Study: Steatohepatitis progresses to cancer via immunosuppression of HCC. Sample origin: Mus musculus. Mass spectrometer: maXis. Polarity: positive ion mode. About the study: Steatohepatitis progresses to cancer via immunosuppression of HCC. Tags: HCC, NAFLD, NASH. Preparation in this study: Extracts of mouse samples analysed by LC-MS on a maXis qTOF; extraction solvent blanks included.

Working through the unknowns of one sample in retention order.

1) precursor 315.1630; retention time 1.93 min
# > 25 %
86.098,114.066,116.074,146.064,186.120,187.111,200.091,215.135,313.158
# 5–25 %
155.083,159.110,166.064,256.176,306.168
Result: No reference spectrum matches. No confident formula. Mass differences fit C5H7NO3 to 186.120. Low-mass fragments fit 86.098 C5H12N+. Commonly read as 86.098 (leucine or isoleucine immonium), though other structures fit.

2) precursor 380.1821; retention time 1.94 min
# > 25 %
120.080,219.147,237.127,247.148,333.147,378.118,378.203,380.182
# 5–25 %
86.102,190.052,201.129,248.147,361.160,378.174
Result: Likely formula C16H27N3O6 ([M+Na]+, ion C16H27N3NaO6+). This ion alone may not settle the call.
Peak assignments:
  m/z 380.182 C16H27N3NaO6+ (precursor)
  m/z 219.147 C11H20N2NaO+
  m/z 201.129 C14H17O+
  m/z 190.052 C10H8NO3+

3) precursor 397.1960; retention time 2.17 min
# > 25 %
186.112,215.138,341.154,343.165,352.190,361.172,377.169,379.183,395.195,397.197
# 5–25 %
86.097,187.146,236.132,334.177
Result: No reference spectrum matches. No confident formula. Mass differences fit 3 H2O to 343.165. Low-mass fragments fit 86.097 C5H12N+. Commonly read as 86.097 (leucine or isoleucine immonium), though other structures fit.

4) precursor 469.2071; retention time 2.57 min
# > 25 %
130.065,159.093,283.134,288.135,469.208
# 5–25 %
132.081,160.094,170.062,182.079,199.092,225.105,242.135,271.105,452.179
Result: Ion formula probably C24H29N4O6+.
Possible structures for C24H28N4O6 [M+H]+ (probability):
  0.20 CC(O)C(NC(=O)C(N)Cc1c[nH]c2ccccc12)C(=O)NC(Cc1ccc(O)cc1)C(=O)O
  0.17 CC(O)C(N)C(=O)NC(Cc1c[nH]c2ccccc12)C(=O)NC(Cc1ccc(O)cc1)C(=O)O
  0.03 CC(O)C(NC(=O)C(Cc1ccc(O)cc1)NC(=O)C(N)Cc1c[nH]c2ccccc12)C(=O)O
  0.60 none of these
Peak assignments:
  m/z 469.208 C24H29N4O6+ (precursor)
  m/z 452.179 C24H26N3O6+
  m/z 288.135 C15H18N3O3+
  m/z 283.134 C18H19O3+
  m/z 271.105 C10H15N4O5+
  m/z 242.135 C7H20N3O6+
  m/z 225.105 C14H13N2O+
  m/z 199.092 C5H15N2O6+
  m/z 182.079 C4H12N3O5+
  m/z 170.062 C11H8NO+
  m/z 159.093 C10H11N2+
  m/z 132.081 C9H10N+
  m/z 130.065 C9H8N+

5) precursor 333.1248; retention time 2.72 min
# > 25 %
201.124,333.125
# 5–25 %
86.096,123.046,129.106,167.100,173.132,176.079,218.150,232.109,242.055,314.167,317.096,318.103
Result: Ion formula probably C20H17N2O3+. This scan alone may not settle the call.

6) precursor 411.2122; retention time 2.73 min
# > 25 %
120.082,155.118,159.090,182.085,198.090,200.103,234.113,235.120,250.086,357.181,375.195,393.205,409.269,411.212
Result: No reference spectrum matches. Tentative formulas, best first: C20H31N2O7+, score 0.42. Mass differences fit 3 H2O to 357.181. Low-mass fragments fit 120.082 C8H10N+. Commonly read as 120.082 (phenylalanine immonium), though other structures fit.

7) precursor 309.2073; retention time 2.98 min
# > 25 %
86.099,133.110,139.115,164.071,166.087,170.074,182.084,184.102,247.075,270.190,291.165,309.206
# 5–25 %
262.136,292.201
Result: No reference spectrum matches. No confident formula.

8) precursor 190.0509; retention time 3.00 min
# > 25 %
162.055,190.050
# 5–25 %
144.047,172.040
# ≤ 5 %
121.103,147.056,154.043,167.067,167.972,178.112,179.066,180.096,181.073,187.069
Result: Likely formula C10H7NO3 ([M+H]+, ion C10H8NO3+). This scan alone may not settle the call.
Possible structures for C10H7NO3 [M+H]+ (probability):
  0.28 Kynurenic acid, O=C(O)c1cc(=O)c2ccccc2[nH]1
  0.08 8-hydroxy-2-quinolinecarboxylic acid, O=C(O)c1ccc2cccc(O)c2n1
  0.64 none of these
Peak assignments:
  m/z 190.050 C10H8NO3+ (precursor)
  m/z 172.040 C10H6NO2+
  m/z 162.055 C9H8NO2+

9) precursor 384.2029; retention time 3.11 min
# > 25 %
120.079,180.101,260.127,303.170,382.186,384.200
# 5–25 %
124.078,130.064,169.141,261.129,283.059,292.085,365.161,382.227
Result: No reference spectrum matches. No confident formula.

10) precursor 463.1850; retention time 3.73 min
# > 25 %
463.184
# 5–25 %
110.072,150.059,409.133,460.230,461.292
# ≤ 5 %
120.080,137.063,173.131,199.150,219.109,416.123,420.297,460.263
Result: Composition C24H28N2NaO6+; not identified further. This ion alone may not settle the call.

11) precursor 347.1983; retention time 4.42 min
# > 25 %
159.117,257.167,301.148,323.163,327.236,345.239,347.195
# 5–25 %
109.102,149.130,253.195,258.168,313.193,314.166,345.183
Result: Ion formula probably C19H27N2O4+. This scan alone may not settle the call.

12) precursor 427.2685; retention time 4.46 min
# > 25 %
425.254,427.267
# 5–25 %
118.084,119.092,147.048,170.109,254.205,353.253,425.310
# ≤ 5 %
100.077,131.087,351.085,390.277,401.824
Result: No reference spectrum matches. No confident formula. Low-mass fragments fit 100.077 C5H10NO+.

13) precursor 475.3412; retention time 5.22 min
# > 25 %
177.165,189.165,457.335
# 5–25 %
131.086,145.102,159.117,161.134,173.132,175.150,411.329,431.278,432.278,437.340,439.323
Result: Likely formula C29H46O5 ([M+H]+, ion C29H47O5+).
Possible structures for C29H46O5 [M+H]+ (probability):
  0.15 CC1CCC2(C(=O)O)CCC3(C)C(=CCC4C5(C)CC(O)C(O)C(C)(CO)C5CCC43C)C2C1
  0.85 none of these
Peak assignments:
  m/z 457.335 C29H45O4+
  m/z 439.323 C29H43O3+
  m/z 431.278 C26H39O5+
  m/z 411.329 C28H43O2+
  m/z 189.165 C14H21+
  m/z 177.165 C13H21+
  m/z 175.150 C13H19+
  m/z 173.132 C13H17+
  m/z 161.134 C12H17+
  m/z 159.117 C12H15+
  m/z 145.102 C11H13+
  m/z 131.086 C10H11+

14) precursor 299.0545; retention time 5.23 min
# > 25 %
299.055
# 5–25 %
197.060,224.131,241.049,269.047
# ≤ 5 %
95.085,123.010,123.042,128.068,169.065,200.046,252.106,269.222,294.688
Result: Likely formula C16H10O6 ([M+H]+, ion C16H11O6+).

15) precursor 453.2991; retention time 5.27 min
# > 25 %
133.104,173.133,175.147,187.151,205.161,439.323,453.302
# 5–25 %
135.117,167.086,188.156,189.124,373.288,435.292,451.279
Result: Ion formula probably C29H41O4+. This scan alone may not settle the call.

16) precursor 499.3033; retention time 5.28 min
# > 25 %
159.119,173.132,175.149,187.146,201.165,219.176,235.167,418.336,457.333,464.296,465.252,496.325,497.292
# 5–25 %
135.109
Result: Ion formula probably C30H43O6+. This scan alone may not settle the call. Some main peaks are unassigned, so the spectrum may be mixed.

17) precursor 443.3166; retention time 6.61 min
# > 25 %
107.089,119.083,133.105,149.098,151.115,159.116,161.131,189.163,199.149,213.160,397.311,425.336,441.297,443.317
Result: Ion formula probably C28H43O4+. Some main peaks are unassigned, so the spectrum may be mixed.

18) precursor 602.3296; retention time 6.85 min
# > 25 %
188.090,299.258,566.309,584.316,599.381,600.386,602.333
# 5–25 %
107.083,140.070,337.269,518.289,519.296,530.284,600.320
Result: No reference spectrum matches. No confident formula. Mass differences fit 2 H2O to 566.309.

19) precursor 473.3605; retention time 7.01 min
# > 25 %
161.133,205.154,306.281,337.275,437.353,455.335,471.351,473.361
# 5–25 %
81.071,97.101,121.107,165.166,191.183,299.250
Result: Ion formula probably C30H49O4+. This scan alone may not settle the call. Some main peaks are unassigned, so the spectrum may be mixed.

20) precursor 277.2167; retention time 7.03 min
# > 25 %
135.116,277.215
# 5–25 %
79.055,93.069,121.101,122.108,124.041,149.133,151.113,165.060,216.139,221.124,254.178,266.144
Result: Composition C18H29O2+; not identified further.

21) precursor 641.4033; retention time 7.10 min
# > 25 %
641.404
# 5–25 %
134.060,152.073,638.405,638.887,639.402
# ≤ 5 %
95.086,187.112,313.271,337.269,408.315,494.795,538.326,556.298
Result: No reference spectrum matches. No confident formula. Low-mass fragments fit 95.086 C7H11+.

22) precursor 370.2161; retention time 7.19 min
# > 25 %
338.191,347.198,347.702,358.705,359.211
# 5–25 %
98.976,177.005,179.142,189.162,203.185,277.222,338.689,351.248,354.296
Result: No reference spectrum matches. No confident formula. Mass differences fit CH4O to 338.191.

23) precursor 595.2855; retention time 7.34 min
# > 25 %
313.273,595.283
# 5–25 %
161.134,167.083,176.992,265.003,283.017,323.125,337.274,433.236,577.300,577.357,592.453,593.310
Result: Composition C25H49NaO12P+; not identified further. This ion alone may not settle the call.

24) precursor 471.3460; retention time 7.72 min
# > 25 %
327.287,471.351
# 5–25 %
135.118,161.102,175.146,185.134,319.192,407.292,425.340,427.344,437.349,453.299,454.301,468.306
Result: Ion formula probably C30H47O4+.

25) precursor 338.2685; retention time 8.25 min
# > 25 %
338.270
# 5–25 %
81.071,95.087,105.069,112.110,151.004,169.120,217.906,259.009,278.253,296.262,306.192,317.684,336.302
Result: Ion formula probably C20H36NO3+.

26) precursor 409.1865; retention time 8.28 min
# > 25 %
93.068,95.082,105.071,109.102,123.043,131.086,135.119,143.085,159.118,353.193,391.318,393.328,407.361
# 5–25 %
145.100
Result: Ion formula probably C21H29O8+.

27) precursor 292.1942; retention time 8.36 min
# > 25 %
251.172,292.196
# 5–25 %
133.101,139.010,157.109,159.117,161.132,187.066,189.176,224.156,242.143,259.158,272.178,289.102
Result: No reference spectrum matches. No confident formula.

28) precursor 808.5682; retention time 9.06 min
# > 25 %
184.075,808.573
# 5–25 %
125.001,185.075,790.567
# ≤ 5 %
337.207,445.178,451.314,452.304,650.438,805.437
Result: Likely formula C42H82NO11P ([M+H]+, ion C42H83NO11P+).
Possible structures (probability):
  0.38 CCCCCCCCCCCCCCCC(=O)OCC(COP(=O)([O-])OCC[N+](C)(C)C)OC(=O)CCCCCCCC1OOC(CCCCCCCC)O1 as [M+H]+
  0.08 CCCCCCCCCCCCCCCC(=O)OCC(COP(=O)(O)OCC[N+](C)(C)C)OC(=O)CCCCCCCC1OOOC1CCCCCCCC as [M]+
  0.54 none of these
Peak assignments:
  m/z 808.573 C42H83NO11P+ (precursor)
  m/z 790.567 C42H81NO10P+
  m/z 650.438 C33H65NO9P+
  m/z 125.001 C2H6O4P+

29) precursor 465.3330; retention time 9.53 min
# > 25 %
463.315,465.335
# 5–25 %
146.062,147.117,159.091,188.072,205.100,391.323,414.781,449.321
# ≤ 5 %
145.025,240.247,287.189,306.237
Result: Ion formula probably C29H46NaO3+. This ion alone may not settle the call.

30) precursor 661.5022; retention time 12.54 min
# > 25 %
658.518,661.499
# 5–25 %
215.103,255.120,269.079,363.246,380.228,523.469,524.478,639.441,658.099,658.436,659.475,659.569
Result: Ion formula probably C38H70NaO7+. This ion alone may not settle the call.
